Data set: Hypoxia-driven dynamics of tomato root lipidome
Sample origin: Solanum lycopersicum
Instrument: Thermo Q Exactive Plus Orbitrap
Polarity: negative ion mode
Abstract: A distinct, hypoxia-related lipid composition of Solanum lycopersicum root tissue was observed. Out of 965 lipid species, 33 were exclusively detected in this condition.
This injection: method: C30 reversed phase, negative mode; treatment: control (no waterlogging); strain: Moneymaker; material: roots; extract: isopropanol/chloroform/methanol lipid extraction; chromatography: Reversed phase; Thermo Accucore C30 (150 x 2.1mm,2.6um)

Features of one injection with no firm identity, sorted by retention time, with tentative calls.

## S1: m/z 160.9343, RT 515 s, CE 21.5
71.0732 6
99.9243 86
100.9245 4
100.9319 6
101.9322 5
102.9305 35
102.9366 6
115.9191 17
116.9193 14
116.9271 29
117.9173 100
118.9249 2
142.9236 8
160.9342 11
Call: Likely inorganic or metal-containing ion. The spectrum may be mixed.

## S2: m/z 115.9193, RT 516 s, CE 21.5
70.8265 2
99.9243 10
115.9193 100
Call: Likely inorganic or metal-containing ion. A better scan would help confirm this.

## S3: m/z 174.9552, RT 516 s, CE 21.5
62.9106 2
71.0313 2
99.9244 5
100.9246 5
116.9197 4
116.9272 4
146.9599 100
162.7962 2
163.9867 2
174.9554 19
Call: Likely inorganic or metal-containing ion.

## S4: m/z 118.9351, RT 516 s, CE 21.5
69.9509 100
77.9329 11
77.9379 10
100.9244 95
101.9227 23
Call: Likely inorganic or metal-containing ion. The spectrum may be mixed.

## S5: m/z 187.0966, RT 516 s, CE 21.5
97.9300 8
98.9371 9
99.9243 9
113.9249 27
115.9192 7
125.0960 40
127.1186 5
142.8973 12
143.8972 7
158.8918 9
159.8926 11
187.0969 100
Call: Likely inorganic or metal-containing ion. A better scan would help confirm this.

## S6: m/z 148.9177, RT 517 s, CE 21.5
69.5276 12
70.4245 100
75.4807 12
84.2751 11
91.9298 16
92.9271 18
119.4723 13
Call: Likely inorganic or metal-containing ion. A better scan would help confirm this.

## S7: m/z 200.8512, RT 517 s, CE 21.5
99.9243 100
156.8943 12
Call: Likely inorganic or metal-containing ion. A better scan would help confirm this. The spectrum may be mixed.

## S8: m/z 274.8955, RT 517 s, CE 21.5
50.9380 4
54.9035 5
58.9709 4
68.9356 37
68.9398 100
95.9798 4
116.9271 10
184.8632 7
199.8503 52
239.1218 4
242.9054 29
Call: Likely inorganic or metal-containing ion.
